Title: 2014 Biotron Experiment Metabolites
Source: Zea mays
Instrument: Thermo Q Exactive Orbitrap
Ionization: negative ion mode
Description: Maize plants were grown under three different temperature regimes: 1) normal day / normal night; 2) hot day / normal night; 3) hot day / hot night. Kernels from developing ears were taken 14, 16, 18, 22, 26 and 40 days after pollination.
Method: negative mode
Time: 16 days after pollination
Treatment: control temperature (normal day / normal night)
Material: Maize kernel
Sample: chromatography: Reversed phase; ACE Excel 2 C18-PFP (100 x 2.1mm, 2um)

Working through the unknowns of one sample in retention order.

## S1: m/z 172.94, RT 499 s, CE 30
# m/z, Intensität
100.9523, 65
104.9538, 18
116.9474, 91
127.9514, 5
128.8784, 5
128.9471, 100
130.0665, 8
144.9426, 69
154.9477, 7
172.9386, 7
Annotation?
Reads as inorganic or metal-containing ion.

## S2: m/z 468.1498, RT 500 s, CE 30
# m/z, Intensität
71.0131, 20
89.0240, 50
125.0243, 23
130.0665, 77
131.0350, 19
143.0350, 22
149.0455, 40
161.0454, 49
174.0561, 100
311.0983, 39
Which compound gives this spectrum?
Low-mass fragments fit 161.0454 C6H9O5-, 149.0455 C5H9O5-, 143.0350 C6H7O4-, 131.0350 C5H7O4-, 130.0665 C9H8N-, 125.0243 C6H5O3-, 89.0240 C3H5O3-. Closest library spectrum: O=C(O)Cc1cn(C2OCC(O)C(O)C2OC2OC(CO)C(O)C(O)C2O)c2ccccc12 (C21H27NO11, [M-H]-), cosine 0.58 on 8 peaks; too weak to name it.

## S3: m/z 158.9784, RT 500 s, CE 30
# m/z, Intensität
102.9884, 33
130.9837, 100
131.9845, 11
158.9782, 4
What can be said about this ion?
Probably not a sample metabolite as such: magnesium adduct ion, MgC3H3O6-.

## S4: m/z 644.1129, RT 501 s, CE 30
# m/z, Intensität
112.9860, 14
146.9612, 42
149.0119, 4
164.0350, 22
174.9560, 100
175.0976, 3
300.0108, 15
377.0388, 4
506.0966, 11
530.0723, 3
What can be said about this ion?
Reads as inorganic or metal-containing ion.

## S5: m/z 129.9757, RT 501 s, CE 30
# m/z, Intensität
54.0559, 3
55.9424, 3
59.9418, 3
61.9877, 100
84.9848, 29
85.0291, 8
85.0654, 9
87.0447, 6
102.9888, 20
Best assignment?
No confident match or formula.

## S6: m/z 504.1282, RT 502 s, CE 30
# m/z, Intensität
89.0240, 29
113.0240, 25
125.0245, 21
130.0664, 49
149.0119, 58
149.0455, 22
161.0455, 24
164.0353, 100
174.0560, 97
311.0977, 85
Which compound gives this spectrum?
Low-mass fragments fit 161.0455 C6H9O5-, 149.0455 C5H9O5-, 130.0664 C9H8N-, 125.0245 C6H5O3-, 113.0240 C5H5O3-, 89.0240 C3H5O3-.

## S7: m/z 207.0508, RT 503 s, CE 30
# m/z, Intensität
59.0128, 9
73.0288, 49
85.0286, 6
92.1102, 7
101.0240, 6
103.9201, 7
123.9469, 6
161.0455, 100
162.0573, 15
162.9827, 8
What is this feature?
Low-mass fragments fit 161.0455 C6H9O5-, 101.0240 C4H5O3-.

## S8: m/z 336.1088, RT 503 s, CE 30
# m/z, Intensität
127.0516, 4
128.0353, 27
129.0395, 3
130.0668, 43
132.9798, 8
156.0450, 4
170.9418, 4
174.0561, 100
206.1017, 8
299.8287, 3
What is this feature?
Low-mass fragments fit 128.0353 C5H6NO3-.

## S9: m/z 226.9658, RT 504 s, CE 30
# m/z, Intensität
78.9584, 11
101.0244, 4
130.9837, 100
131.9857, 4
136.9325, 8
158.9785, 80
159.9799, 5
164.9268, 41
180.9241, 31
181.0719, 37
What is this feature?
Reads as inorganic or metal-containing ion.

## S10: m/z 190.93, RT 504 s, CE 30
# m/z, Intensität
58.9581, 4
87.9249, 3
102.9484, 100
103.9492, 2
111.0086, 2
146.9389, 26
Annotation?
Reads as inorganic or metal-containing ion.

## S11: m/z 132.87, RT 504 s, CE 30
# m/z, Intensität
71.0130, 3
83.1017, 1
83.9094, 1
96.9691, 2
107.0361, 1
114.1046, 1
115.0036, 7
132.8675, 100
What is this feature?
Not annotated.

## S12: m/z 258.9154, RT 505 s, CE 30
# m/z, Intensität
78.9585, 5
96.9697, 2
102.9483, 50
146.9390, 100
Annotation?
Reads as inorganic or metal-containing ion.

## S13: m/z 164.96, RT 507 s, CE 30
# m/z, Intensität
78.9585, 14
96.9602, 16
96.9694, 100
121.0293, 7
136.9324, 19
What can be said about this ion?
Reads as inorganic or metal-containing ion.

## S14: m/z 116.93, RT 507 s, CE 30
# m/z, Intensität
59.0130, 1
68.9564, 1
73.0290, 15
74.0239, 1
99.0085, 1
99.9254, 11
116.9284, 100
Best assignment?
Not annotated.

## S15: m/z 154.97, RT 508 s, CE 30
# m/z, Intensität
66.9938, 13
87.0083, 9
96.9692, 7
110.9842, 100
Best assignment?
Reads as inorganic or metal-containing ion.

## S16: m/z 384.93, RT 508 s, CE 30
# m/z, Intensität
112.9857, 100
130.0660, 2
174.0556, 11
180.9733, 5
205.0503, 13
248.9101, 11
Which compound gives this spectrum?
Reads as inorganic or metal-containing ion.

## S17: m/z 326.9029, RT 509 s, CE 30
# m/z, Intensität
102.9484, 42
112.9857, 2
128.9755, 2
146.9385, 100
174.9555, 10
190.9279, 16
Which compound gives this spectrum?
Reads as inorganic or metal-containing ion.

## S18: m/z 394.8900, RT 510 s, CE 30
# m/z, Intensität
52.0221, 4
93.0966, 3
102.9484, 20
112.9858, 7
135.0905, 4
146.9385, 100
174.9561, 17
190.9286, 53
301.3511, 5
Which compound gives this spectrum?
Reads as inorganic or metal-containing ion.

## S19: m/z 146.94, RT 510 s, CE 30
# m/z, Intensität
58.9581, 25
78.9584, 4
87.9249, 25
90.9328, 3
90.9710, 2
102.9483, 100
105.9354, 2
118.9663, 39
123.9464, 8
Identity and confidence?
Reads as inorganic or metal-containing ion.

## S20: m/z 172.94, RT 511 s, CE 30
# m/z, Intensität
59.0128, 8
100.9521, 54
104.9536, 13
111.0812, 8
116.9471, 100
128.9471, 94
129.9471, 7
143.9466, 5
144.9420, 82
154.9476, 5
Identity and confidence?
Reads as inorganic or metal-containing ion.

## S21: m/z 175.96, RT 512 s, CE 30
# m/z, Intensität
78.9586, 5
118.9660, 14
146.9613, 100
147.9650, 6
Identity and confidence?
Reads as inorganic or metal-containing ion.

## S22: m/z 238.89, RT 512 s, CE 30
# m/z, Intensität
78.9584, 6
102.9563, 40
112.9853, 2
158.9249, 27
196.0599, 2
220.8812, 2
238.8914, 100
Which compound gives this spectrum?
Reads as inorganic or metal-containing ion.

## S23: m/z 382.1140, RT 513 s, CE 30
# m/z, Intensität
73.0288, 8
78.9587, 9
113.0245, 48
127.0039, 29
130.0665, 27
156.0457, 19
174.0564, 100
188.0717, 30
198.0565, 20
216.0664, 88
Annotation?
Low-mass fragments fit 127.0039 C5H3O4-, 113.0245 C5H5O3-.

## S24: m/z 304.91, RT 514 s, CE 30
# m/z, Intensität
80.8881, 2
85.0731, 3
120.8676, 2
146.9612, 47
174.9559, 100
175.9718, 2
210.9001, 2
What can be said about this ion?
Reads as inorganic or metal-containing ion.

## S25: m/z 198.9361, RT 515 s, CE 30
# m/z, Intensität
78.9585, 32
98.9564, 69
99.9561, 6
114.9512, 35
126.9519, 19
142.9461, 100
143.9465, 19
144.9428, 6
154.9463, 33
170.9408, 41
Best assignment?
Reads as inorganic or metal-containing ion.

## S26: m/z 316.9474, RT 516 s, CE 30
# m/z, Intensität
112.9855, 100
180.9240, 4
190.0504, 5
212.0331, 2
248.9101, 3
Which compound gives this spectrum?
Reads as inorganic or metal-containing ion.

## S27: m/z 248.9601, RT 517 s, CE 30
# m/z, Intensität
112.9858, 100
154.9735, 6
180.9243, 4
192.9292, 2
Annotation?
Reads as inorganic or metal-containing ion.

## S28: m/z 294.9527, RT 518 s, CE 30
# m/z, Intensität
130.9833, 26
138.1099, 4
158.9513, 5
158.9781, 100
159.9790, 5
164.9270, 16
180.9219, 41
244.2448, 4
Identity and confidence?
Reads as inorganic or metal-containing ion.

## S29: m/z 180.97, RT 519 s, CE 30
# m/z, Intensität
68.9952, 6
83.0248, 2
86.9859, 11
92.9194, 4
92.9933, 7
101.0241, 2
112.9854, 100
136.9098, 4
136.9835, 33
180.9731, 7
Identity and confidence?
Reads as inorganic or metal-containing ion.

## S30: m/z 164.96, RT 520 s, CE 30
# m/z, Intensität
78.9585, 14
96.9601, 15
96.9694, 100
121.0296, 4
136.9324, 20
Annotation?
Reads as inorganic or metal-containing ion.
